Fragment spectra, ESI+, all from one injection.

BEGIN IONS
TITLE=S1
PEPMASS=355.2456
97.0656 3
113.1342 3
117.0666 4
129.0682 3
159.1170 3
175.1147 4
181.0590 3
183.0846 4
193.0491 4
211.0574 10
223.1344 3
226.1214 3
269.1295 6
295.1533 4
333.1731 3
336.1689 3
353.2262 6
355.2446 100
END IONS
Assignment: Best ion formula, uncertain: C18H36NaO5+. Another ion of the same compound would help confirm this. RT = 4.8 min

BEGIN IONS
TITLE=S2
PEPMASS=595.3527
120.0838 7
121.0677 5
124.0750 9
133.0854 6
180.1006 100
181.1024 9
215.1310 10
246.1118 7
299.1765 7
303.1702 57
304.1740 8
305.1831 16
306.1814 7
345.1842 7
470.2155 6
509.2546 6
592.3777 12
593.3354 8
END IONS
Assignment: Best ion formula, uncertain: C33H47N4O6+. This scan alone may not settle the call. RT = 4.8 min.
Fragment ions: 345.1842 C24H25O2+ | 305.1831 C17H25N2O3+ | 303.1702 C17H23N2O3+ | 299.1765 C23H23+ | 246.1118 C14H16NO3+ | 215.1310 C14H17NO+• | 180.1006 C10H14NO2+ | 124.0750 C7H10NO+

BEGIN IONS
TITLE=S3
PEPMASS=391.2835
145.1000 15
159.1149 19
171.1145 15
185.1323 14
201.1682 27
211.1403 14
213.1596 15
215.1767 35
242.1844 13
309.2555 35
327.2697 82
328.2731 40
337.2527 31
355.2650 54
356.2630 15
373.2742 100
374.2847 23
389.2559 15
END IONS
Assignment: Ion formula C24H39O4+; adduct and structure open. This scan alone may not settle the call. RT = 4.8 min

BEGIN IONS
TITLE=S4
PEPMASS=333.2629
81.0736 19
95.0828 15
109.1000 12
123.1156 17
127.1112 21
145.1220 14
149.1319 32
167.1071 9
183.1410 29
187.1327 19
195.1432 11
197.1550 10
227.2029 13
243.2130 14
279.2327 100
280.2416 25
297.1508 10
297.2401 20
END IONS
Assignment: Ion C18H37O5+, likely [M+H]+ of C18H36O5; structure open. RT = 4.8 min

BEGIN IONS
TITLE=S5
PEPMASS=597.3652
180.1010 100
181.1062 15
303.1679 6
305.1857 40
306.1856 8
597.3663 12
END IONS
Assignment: [M+H]+ of C33H48N4O6, probably Stercobilinogen, CCC1C(=O)NC(Cc2[nH]c(Cc3[nH]c(CC4NC(=O)C(C)C4CC)c(C)c3CCC(=O)O)c(CCC(=O)O)c2C)C1C. Likely class: Tetrapyrroles and derivatives. RT = 4.8 min.
Fragment ions: 597.3663 precursor | 306.1856 C21H24NO+ | 305.1857 C17H25N2O3+ | 303.1679 C17H23N2O3+ | 180.1010 C10H14NO2+
Structure candidates for C33H48N4O6 [M+H]+, most likely first: Stercobilinogen, CCC1C(=O)NC(Cc2[nH]c(Cc3[nH]c(CC4NC(=O)C(C)C4CC)c(C)c3CCC(=O)O)c(CCC(=O)O)c2C)C1C 0.72 | other 0.28

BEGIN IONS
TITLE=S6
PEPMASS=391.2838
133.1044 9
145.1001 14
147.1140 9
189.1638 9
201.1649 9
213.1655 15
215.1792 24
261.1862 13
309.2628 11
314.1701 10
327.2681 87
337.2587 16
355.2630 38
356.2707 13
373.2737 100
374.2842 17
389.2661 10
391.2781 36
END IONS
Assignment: Ion C24H39O4+, likely [M+H]+ of C24H38O4; structure open. RT = 4.9 min.
Fragment ions: 391.2781 precursor | 373.2737 C24H37O3+ (H2O lost) | 356.2707 C24H36O2+• | 355.2630 C24H35O2+ (2 H2O lost) | 327.2681 C23H35O+ (CH2O2 + H2O lost) | 215.1792 C16H23+ (C8H16O4 lost) | 189.1638 C14H21+ | 145.1001 C11H13+
Structure candidates for C24H38O4 [M+H]+, most likely first: 12-Ketolithocholic acid, CC(CCC(=O)O)C1CCC2C3CCC4CC(O)CCC4(C)C3CC(=O)C12C 0.30 | CC(CCC(=O)O)C1CCC2C3CCC4CCCCC4(C)C3C(=O)C(O)C12C 0.07 | other 0.63

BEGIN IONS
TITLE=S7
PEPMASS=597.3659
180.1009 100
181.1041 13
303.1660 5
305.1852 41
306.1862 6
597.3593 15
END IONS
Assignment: [M+H]+ of C33H48N4O6, probably Stercobilinogen, CCC1C(=O)NC(Cc2[nH]c(Cc3[nH]c(CC4NC(=O)C(C)C4CC)c(C)c3CCC(=O)O)c(CCC(=O)O)c2C)C1C. RT = 4.9 min.
Fragment ions: 597.3593 precursor | 305.1852 C17H25N2O3+ | 303.1660 C12H23N4O5+ | 180.1009 C10H14NO2+
Structure candidates for C33H48N4O6 [M+H]+, most likely first: Stercobilinogen, CCC1C(=O)NC(Cc2[nH]c(Cc3[nH]c(CC4NC(=O)C(C)C4CC)c(C)c3CCC(=O)O)c(CCC(=O)O)c2C)C1C 0.72 | other 0.28

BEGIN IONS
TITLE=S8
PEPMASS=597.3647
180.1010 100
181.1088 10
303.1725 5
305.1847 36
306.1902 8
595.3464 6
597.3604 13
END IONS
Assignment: [M+H]+ of C33H48N4O6, probably Stercobilinogen, CCC1C(=O)NC(Cc2[nH]c(Cc3[nH]c(CC4NC(=O)C(C)C4CC)c(C)c3CCC(=O)O)c(CCC(=O)O)c2C)C1C. RT = 4.9 min.
Fragment ions: 597.3604 precursor | 305.1847 C17H25N2O3+ | 303.1725 C22H23O+ | 180.1010 C10H14NO2+
Structure candidates for C33H48N4O6 [M+H]+, most likely first: Stercobilinogen, CCC1C(=O)NC(Cc2[nH]c(Cc3[nH]c(CC4NC(=O)C(C)C4CC)c(C)c3CCC(=O)O)c(CCC(=O)O)c2C)C1C 0.71 | other 0.29

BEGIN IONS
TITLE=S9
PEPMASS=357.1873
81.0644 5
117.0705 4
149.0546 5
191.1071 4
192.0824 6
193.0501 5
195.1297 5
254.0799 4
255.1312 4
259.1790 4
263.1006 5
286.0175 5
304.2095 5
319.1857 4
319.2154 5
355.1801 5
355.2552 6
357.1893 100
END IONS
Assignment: Best ion formula, uncertain: C16H30NaO7+. Possibly formed in the source. RT = 4.9 min

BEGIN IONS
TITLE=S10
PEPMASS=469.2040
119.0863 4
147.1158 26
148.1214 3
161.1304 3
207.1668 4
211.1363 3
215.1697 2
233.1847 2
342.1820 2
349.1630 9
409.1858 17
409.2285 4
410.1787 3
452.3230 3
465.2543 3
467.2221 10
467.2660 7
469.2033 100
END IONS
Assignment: Best ion formula, uncertain: C21H34NaO10+. RT = 4.9 min.
Fragment ions: 469.2033 precursor | 409.1858 C21H29O8+ (H5NaO2 lost) | 349.1630 C19H25O6+ (C2H9NaO4 lost) | 147.1158 C11H15+

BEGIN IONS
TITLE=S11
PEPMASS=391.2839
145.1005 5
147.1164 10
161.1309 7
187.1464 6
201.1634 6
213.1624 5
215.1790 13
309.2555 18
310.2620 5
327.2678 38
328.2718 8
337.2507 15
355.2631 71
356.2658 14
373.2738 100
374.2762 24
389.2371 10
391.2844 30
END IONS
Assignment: [M+H]+ of C24H38O4; best candidate, uncertain: 12-Ketolithocholic acid, CC(CCC(=O)O)C1CCC2C3CCC4CC(O)CCC4(C)C3CC(=O)C12C. RT = 4.9 min.
Fragment ions: 391.2844 precursor | 373.2738 C24H37O3+ (H2O lost) | 355.2631 C24H35O2+ (2 H2O lost) | 337.2507 C24H33O+ (3 H2O lost) | 327.2678 C23H35O+ (CH2O2 + H2O lost) | 309.2555 C23H33+ (CH6O4 lost) | 215.1790 C16H23+ (C8H16O4 lost) | 213.1624 C16H21+ (C8H18O4 lost) | 201.1634 C15H21+ (C9H18O4 lost) | 187.1464 C14H19+ | 161.1309 C12H17+ | 147.1164 C11H15+ | 145.1005 C11H13+
Structure candidates for C24H38O4 [M+H]+, most likely first: 12-Ketolithocholic acid, CC(CCC(=O)O)C1CCC2C3CCC4CC(O)CCC4(C)C3CC(=O)C12C 0.59 | CC(CCC(=O)O)C1CCC2C3CCC4CCCCC4(C)C3C(=O)C(O)C12C 0.07 | 3beta-Hydroxy-11-oxo-5beta-cholan-24-oic Acid, CC(CCC(=O)O)C1CCC2C3CCC4CC(O)CCC4(C)C3C(=O)CC12C 0.04 | 3a,7k-chenodeoxy-cholic-acid, CC(CCC(=O)O)C1CCC2C3C(=O)CC4CC(O)CCC4(C)C3CCC12C 0.04 | 7beta-Hydroxy-12-oxo-5beta-cholan-24-oic Acid, CC(CCC(=O)O)C1CCC2C3C(O)CC4CCCCC4(C)C3CC(=O)C12C 0.04 | other 0.22

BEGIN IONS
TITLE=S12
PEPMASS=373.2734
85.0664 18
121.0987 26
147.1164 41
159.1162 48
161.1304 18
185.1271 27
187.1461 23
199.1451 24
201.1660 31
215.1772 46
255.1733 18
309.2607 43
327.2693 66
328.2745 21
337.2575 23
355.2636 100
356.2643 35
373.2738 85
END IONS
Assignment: Ion formula C24H37O3+; adduct and structure open. RT = 4.9 min

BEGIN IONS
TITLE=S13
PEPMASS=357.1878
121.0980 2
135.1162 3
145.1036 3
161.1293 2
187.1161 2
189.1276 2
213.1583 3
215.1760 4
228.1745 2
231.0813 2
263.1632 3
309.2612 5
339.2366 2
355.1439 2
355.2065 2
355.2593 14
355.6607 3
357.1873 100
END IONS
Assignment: Best ion formula, uncertain: C16H30NaO7+. Possibly formed in the source. RT = 4.9 min

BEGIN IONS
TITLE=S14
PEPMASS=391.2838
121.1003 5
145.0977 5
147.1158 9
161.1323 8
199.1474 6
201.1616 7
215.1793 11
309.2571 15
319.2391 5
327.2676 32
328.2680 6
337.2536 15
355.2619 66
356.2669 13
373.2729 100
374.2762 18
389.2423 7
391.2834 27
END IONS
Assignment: [M+H]+ of C24H38O4; best candidate, uncertain: 12-Ketolithocholic acid, CC(CCC(=O)O)C1CCC2C3CCC4CC(O)CCC4(C)C3CC(=O)C12C. RT = 4.9 min.
Fragment ions: 391.2834 precursor | 373.2729 C24H37O3+ (H2O lost) | 355.2619 C24H35O2+ (2 H2O lost) | 327.2676 C23H35O+ (CH2O2 + H2O lost) | 319.2391 C24H31+ (H8O4 lost) | 309.2571 C23H33+ (CH6O4 lost) | 215.1793 C16H23+ (C8H16O4 lost) | 201.1616 C15H21+ (C9H18O4 lost) | 199.1474 C15H19+ (C9H20O4 lost) | 161.1323 C12H17+ | 147.1158 C11H15+ | 121.1003 C9H13+
Structure candidates for C24H38O4 [M+H]+, most likely first: 12-Ketolithocholic acid, CC(CCC(=O)O)C1CCC2C3CCC4CC(O)CCC4(C)C3CC(=O)C12C 0.59 | CC(CCC(=O)O)C1CCC2C3CCC4CCCCC4(C)C3C(=O)C(O)C12C 0.07 | 3beta-Hydroxy-11-oxo-5beta-cholan-24-oic Acid, CC(CCC(=O)O)C1CCC2C3CCC4CC(O)CCC4(C)C3C(=O)CC12C 0.04 | 3a,7k-chenodeoxy-cholic-acid, CC(CCC(=O)O)C1CCC2C3C(=O)CC4CC(O)CCC4(C)C3CCC12C 0.04 | 7beta-Hydroxy-12-oxo-5beta-cholan-24-oic Acid, CC(CCC(=O)O)C1CCC2C3C(O)CC4CCCCC4(C)C3CC(=O)C12C 0.04 | other 0.22

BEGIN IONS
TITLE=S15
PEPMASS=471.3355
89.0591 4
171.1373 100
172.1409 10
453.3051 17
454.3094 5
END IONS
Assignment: Formula candidates: C24H47N4O3S+ (score 0.18, explains 67%). RT = 5.0 min

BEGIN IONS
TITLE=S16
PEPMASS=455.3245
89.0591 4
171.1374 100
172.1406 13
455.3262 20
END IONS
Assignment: Formula candidates: C28H43N2O3+ (score 0.29, explains 79%); C21H48N2O6P+ (score 0.21, explains 78%). RT = 5.0 min

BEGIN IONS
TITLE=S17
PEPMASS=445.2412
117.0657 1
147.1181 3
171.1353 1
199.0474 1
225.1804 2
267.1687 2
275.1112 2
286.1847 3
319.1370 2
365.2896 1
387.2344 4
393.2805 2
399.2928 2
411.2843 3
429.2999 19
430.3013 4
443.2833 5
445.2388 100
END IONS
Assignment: Best ion formula, uncertain: C20H38NaO9+. This scan alone may not settle the call. RT = 5.0 min

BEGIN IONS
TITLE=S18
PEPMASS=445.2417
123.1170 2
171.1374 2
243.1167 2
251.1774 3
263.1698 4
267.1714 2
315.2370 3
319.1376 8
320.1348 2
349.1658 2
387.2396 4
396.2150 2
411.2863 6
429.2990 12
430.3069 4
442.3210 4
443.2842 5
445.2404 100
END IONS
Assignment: Best ion formula, uncertain: C20H38NaO9+. This scan alone may not settle the call. RT = 5.0 min

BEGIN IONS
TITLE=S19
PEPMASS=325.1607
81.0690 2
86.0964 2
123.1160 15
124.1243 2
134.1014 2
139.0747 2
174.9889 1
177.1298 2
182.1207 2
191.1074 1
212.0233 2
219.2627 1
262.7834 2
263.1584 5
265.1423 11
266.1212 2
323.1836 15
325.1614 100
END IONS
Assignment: Fragments with one fitting formula: 123.1160 C9H15+, 86.0964 C5H12N+, 81.0690 C6H9+. RT = 5.0 min

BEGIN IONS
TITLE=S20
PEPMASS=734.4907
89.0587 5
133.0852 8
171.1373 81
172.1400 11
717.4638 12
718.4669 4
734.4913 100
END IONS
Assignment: [M+NH4]+ of C34H68O15, probably CCCCCCCC(=O)OCCOCCOCCOCCOCCOCCOCCOCCOCCOCCOCCOCCOCCO. Likely class: Fatty Acyls. RT = 5.1 min.
Fragment ions: 734.4913 precursor | 717.4638 C34H69O15+ (NH3 lost) | 171.1373 C10H19O2+ (*CCOC(=O)CCCCCCC) | 133.0852 C6H13O3+ (*CCOCCOCCO) | 89.0587 C4H9O2+ (*CCOCCO)
Structure candidates for C34H68O15 [M+NH4]+, most likely first: CCCCCCCC(=O)OCCOCCOCCOCCOCCOCCOCCOCCOCCOCCOCCOCCOCCO 0.74 | CCCCC(CC)C(=O)OCCOCCOCCOCCOCCOCCOCCOCCOCCOCCOCCOCCOCCO 0.04 | other 0.22

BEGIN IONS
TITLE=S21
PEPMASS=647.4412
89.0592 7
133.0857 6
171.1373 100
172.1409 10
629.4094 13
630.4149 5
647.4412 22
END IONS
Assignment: Fragments with one fitting formula: 133.0857 C6H13O3+, 89.0592 C4H9O2+. RT = 5.1 min

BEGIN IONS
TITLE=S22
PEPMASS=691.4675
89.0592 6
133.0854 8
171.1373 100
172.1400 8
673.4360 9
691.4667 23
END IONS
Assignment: Best ion formula, uncertain: C32H68NO14+. What was isolated is the M+1 isotope of that ion. RT = 5.1 min

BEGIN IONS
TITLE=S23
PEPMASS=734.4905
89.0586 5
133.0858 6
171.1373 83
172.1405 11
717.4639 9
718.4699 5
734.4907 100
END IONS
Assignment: [M+NH4]+ of C34H68O15, probably CCCCCCCC(=O)OCCOCCOCCOCCOCCOCCOCCOCCOCCOCCOCCOCCOCCO. Likely class: Fatty Acyls. RT = 5.1 min.
Fragment ions: 734.4907 precursor | 717.4639 C34H69O15+ (NH3 lost) | 171.1373 C10H19O2+ (*CCOC(=O)CCCCCCC) | 133.0858 C6H13O3+ (*CCOCCOCCO) | 89.0586 C4H9O2+ (*CCOCCO)
Structure candidates for C34H68O15 [M+NH4]+, most likely first: CCCCCCCC(=O)OCCOCCOCCOCCOCCOCCOCCOCCOCCOCCOCCOCCOCCO 0.74 | CCCCC(CC)C(=O)OCCOCCOCCOCCOCCOCCOCCOCCOCCOCCOCCOCCOCCO 0.04 | other 0.22

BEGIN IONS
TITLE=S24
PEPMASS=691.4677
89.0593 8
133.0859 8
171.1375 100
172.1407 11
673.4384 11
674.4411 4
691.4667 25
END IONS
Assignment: [M+NH4]+ of C32H64O14; best candidate, uncertain: CCCCCCCC(=O)OCCOCCOCCOCCOCCOCCOCCOCCOCCOCCOCCOCCO. What was isolated is the M+1 isotope of that ion. RT = 5.1 min

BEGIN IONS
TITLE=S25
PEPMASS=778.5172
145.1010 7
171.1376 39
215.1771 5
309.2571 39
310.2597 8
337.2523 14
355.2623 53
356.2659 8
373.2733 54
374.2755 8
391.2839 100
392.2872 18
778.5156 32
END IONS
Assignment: [M+NH4]+ of C36H72O16; best candidate, uncertain: CCCCCCCC(=O)OCCOCCOCCOCCOCCOCCOCCOCCOCCOCCOCCOCCOCCOCCO. RT = 5.1 min.
Fragment ions: 778.5156 precursor | 391.2839 C24H39O4+ | 373.2733 C24H37O3+ | 355.2623 C24H35O2+ | 337.2523 C24H33O+ | 309.2571 C23H33+ | 171.1376 C10H19O2+ | 145.1010 C11H13+
Structure candidates for C36H72O16 [M+NH4]+, most likely first: CCCCCCCC(=O)OCCOCCOCCOCCOCCOCCOCCOCCOCCOCCOCCOCCOCCOCCO 0.66 | CCCCC(CC)C(=O)OCCOCCOCCOCCOCCOCCOCCOCCOCCOCCOCCOCCOCCOCCO 0.04 | other 0.30

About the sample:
Organism: Homo sapiens
Mass spectrometer: maXis
Study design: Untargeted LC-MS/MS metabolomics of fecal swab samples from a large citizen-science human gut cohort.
Clinical group: healthy
Extract: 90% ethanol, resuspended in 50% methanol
Material: feces
Data set: AmericanGut3K dataset
Keywords: Fecal
